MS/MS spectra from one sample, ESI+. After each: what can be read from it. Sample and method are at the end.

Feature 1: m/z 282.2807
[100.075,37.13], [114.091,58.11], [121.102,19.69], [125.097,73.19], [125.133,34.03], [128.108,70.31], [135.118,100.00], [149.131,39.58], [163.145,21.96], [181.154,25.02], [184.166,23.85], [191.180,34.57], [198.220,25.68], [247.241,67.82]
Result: The ion is C18H36NO+. Observed at 5.3 min.

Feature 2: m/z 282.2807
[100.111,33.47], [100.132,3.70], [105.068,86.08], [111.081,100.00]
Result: C18H36NO+; most likely C18H35NO as [M+H]+. No structure assigned. (p = 0.77). Observed at 5.3 min.
Peak assignments: 100.111: C6H14N+; 111.081: C7H11O+

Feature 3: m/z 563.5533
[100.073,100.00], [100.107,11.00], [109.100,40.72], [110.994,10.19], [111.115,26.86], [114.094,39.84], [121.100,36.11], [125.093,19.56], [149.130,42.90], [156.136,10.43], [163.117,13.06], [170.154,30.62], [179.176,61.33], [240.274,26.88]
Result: The ion is C36H71N2O2+. This ion alone may not settle the call. Much of the strong signal is not assigned to this ion. Observed at 5.3 min.

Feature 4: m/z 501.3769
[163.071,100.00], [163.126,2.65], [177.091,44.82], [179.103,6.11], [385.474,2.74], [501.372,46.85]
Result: Candidate ion formulas, none certain: C27H53N2O4S+, score 0.19. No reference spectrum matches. Observed at 5.4 min.

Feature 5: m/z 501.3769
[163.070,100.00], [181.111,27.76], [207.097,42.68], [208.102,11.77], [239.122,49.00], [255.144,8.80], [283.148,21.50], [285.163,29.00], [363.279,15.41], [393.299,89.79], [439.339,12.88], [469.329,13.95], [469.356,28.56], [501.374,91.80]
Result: Best ion formula, uncertain: C24H49N6O5+. (p = 0.51). Observed at 5.5 min.
Peak assignments: 181.111: C10H15NO2+•; 255.144: C11H19N4O3+; 393.299: C22H39N3O3+•; 439.339: C22H43N6O3+; 469.329: C23H43N5O5+•; 501.374: precursor

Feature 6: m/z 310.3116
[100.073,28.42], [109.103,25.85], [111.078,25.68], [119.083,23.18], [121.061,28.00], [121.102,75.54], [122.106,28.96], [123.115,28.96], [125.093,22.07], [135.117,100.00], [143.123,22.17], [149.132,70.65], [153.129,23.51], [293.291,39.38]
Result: Best ion formula, uncertain: C20H40NO+. Observed at 5.6 min.

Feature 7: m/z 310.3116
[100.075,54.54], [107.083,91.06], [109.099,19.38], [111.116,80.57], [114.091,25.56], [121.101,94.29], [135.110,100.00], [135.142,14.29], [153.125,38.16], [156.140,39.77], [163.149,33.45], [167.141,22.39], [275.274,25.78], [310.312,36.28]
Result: Best ion formula, uncertain: C20H40NO+. Much of the strong signal is not assigned to this ion. Observed at 5.6 min.

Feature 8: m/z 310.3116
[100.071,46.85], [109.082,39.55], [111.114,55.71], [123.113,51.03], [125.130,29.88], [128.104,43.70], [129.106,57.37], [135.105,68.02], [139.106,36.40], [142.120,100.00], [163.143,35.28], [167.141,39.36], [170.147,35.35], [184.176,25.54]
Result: C20H40NO+; most likely C20H39NO as [M+H]+. No structure assigned. Much of the strong signal is not assigned to this ion. Observed at 5.7 min.

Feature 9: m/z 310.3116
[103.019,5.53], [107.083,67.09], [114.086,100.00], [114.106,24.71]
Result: Best ion formula, uncertain: C20H40NO+. Much of the strong signal is not assigned to this ion. Observed at 5.7 min.

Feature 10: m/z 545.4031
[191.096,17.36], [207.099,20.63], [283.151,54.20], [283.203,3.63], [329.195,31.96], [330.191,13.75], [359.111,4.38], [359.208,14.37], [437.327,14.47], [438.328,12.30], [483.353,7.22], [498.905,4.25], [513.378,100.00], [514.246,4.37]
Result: C26H53N6O6+; most likely C26H52N6O6 as [M+H]+. No structure assigned. (p = 0.75). Observed at 5.8 min.
Ranked candidates for C26H52N6O6 [M+H]+: CCCCCCCCCCCCOCN(COC)c1nc(N(COC)COC)nc(N(COC)COC)n1 (in silico): 21%; something else: 79%
Peak assignments: 329.195: C17H29O6+; 330.191: C16H28NO6+; 437.327: C24H43N3O4+•; 438.328: C19H44N5O6+; 483.353: C25H47N4O5+; 513.378: C25H49N6O5+

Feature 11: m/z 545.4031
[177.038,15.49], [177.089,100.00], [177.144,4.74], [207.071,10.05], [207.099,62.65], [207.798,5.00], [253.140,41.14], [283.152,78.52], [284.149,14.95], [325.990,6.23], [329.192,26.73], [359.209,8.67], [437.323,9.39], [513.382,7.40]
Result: C26H53N6O6+; most likely C26H52N6O6 as [M+H]+. No structure assigned. A better scan would help confirm this. (p = 0.72). Observed at 5.9 min.
Ranked candidates for C26H52N6O6 [M+H]+: CCCCCCCCCCCCOCN(COC)c1nc(N(COC)COC)nc(N(COC)COC)n1 (in silico): 15%; something else: 85%
Peak assignments: 177.038: C6H9O6+; 207.071: C5H11N4O5+; 329.192: C13H25N6O4+

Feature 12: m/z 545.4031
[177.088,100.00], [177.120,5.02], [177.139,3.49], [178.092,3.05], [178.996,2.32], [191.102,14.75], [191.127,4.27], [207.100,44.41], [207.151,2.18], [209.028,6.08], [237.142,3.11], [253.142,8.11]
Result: Best ion formula, uncertain: C26H53N6O6+. A better scan would help confirm this. (p = 0.76). Observed at 5.9 min.
Peak assignments: 177.088: C7H9N6+; 191.127: C9H19O4+

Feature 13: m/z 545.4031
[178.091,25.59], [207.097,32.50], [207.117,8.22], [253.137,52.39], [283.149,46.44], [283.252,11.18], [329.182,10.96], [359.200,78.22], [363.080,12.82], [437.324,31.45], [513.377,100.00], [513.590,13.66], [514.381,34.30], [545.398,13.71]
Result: C26H53N6O6+; most likely C26H52N6O6 as [M+H]+. No structure assigned. A better scan would help confirm this. (p = 0.72). Observed at 5.9 min.
Ranked candidates for C26H52N6O6 [M+H]+: CCCCCCCCCCCCOCN(COC)c1nc(N(COC)COC)nc(N(COC)COC)n1 (in silico): 15%; something else: 85%
Peak assignments: 207.117: C16H15+; 329.182: C14H25N4O5+; 437.324: C24H43N3O4+•; 513.377: C25H49N6O5+; 545.398: precursor

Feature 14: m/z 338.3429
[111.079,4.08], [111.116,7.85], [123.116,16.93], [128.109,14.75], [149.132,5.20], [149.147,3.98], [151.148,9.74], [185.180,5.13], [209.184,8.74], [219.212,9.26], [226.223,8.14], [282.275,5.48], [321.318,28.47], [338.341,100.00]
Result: The ion is C22H44NO+. A better scan would help confirm this. Observed at 6.1 min.

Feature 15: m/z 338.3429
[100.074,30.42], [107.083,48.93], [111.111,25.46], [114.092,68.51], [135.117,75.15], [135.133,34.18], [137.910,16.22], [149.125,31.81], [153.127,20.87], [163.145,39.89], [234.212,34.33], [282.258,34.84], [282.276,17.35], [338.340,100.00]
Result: The ion is C22H44NO+. Observed at 6.2 min.

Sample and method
Sample origin: Salinispora vitiensis
MS platform: 6520 Quadrupole Time-of-Flight LC/MS
Medium: A1 medium
Setting: isolation site: Fiji
Strain: CNS_801
Time: day 12
Extract: ethyl acetate
Project: Salinispora chemotyping project
